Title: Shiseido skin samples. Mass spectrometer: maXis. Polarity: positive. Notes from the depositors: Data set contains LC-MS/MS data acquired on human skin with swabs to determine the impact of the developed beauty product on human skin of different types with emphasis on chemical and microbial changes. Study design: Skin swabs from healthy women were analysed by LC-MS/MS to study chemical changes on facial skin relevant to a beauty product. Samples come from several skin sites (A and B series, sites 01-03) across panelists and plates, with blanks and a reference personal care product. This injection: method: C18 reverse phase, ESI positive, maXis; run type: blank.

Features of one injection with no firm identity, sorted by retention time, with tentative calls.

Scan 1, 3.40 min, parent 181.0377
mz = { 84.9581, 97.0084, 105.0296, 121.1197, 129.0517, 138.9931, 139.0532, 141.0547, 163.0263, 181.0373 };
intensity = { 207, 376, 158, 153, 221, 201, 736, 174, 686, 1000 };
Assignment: Probably not a sample metabolite as such: calcium adduct ion, CaC5H12NO2Na+.

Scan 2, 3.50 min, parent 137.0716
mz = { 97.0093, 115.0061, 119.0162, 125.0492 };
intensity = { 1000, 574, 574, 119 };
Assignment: Tentative composition C7H9N2O+.

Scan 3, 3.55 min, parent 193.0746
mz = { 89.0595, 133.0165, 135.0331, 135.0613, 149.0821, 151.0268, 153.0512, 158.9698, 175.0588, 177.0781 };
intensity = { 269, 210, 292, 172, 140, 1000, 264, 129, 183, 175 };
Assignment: Mass differences fit C3H6 to 151.0268. Fragments with one fitting formula: 89.0595 C4H9O2+. No confident formula. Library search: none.
